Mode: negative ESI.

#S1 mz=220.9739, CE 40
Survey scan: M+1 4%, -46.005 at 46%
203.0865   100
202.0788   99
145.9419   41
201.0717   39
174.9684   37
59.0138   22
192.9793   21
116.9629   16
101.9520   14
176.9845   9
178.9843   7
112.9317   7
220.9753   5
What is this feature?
Losses from the precursor: CO to 192.9793, CH2O2 to 174.9684, C2H5NO2 to 145.9419. Retention time: 279 s.

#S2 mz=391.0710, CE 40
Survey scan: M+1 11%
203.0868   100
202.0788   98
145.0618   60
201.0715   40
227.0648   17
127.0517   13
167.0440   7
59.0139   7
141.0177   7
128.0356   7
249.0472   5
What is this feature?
No confident match or formula. Retention time: 273 s.

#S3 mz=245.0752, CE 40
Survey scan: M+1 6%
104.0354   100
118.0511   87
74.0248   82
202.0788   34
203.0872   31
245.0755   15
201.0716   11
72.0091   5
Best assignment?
No annotation. Retention time: 278 s.

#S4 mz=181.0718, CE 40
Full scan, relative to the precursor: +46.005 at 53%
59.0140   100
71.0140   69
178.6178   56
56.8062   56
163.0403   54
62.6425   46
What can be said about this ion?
[M-H]- of C6H14O6; a weak lead is Mannitol, OCC(O)C(O)C(O)C(O)CO or something close to it. Much of the strong signal is not assigned to this ion. Retention time: 277 s.

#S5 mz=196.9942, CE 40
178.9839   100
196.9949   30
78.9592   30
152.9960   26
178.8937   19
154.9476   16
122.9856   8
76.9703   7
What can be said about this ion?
Likely inorganic or metal-containing ion. This scan alone may not settle the call. The spectrum may be mixed. Retention time: 275 s.

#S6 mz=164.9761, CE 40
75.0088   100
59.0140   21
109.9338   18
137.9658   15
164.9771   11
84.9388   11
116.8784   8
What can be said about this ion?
Losses from the precursor: HCN to 137.9658. Retention time: 271 s.

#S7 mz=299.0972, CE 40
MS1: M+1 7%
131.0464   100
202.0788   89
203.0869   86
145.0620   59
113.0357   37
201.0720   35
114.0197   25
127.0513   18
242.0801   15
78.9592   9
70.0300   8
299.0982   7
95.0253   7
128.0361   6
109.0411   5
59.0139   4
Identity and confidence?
Unassigned. Retention time: 277 s.

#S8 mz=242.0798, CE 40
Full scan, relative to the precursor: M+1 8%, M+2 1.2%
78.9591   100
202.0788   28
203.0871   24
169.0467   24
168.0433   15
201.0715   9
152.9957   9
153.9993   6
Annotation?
Best ion formula, uncertain: C7H17NO6P-. This scan alone may not settle the call. Retention time: 275 s.

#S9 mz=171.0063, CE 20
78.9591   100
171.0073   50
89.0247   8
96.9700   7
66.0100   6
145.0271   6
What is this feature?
Best ion formula, uncertain: C3H8O6P-. The call may need more than this one scan. Retention time: 275 s.
Candidates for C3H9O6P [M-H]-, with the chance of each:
Glycerol 3-phosphate, O=P(O)(O)OCC(O)CO 0.17
Glycerol 2-phosphate, O=P(O)(O)OC(CO)CO 0.08
1,1-dihydroxypropan-2-yl dihydrogen phosphate, CC(OP(=O)(O)O)C(O)O 0.06
something else 0.69

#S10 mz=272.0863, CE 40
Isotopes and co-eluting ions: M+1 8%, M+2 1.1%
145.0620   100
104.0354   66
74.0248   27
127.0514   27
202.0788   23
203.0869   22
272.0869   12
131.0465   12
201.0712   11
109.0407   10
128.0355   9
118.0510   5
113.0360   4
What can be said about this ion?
Unassigned. Retention time: 277 s.

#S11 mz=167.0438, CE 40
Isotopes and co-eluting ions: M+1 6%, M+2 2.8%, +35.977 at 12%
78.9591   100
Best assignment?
The ion is C5H8N2NaO3-. This ion alone may not settle the call. Much of the strong signal is not assigned to this ion. Retention time: 276 s.

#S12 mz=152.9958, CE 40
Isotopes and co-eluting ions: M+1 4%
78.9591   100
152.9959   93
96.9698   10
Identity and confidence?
Likely inorganic or metal-containing ion. Retention time: 275 s.

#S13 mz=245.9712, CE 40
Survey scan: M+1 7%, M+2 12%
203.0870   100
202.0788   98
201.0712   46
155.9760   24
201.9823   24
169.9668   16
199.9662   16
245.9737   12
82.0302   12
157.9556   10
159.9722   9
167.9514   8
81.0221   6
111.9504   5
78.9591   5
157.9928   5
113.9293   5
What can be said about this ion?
Losses from the precursor: CO2 to 201.9823, CH2O2 to 199.9662. Retention time: 271 s.

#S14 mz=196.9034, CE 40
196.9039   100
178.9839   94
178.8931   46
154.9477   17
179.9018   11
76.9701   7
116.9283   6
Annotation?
Likely inorganic or metal-containing ion. The spectrum may be mixed. Retention time: 274 s.

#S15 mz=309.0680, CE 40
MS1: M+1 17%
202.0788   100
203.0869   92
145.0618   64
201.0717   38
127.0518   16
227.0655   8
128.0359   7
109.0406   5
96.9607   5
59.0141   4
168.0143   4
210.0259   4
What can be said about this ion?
Unknown. Retention time: 272 s.

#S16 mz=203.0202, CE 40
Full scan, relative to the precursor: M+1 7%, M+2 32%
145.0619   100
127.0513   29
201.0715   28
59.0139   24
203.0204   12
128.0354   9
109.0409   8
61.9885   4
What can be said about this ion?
Unknown. Retention time: 271 s.

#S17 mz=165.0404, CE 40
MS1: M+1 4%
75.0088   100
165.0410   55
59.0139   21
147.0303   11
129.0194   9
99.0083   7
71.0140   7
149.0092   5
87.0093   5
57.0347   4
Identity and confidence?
[M-H]- of C5H10O6, probably Xylonic acid, O=C(O)C(O)C(O)C(O)CO. Class: Organooxygen compounds. Retention time: 275 s.
Candidates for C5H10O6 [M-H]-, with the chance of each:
Xylonic acid, O=C(O)C(O)C(O)C(O)CO 0.76
something else 0.24

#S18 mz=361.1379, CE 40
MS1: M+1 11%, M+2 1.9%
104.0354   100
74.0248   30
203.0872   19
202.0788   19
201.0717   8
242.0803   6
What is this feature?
Candidate ion formulas, none certain: C11H26N2O9P- (score 0.23, explains 67%). Retention time: 278 s.

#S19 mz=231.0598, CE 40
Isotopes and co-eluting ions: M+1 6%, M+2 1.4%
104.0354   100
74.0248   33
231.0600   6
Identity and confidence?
No confident match or formula. Retention time: 278 s.

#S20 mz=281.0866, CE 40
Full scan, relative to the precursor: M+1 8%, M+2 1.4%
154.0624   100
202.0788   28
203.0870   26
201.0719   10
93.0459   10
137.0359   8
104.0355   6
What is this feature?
No annotation. Retention time: 278 s.

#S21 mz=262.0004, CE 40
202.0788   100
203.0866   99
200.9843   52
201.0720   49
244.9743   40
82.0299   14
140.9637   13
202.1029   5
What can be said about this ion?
Losses from the precursor: NH3 to 244.9743. Retention time: 271 s.

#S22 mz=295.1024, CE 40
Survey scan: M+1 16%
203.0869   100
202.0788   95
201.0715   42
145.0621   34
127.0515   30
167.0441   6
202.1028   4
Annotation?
Candidate ion formulas, none certain: C16H15N4S- (score 0.35, explains 50%). Retention time: 271 s.

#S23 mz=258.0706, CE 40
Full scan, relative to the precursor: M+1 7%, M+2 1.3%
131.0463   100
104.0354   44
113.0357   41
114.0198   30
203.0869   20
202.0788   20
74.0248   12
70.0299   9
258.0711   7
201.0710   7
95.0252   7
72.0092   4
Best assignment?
Unassigned. Retention time: 278 s.

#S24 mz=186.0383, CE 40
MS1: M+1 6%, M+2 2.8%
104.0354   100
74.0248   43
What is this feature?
Likely formula C4H9NO3 ([M-H+HCOONa]-, ion C5H9NNaO5-). This ion alone may not settle the call. Retention time: 279 s.

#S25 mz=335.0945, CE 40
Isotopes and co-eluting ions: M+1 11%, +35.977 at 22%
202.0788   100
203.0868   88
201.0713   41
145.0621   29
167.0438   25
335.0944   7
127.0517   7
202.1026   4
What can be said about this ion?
No confident match or formula. Retention time: 272 s.

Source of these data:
Mass spectrometer: Thermo Orbitrap Exploris 120
Run type: pooled QC
Run details: material: Colon; chromatography: HILIC; Atlantis Premier BEH Z-HILIC Column (2.1 × 100 mm, 1.7 μm)
Dataset: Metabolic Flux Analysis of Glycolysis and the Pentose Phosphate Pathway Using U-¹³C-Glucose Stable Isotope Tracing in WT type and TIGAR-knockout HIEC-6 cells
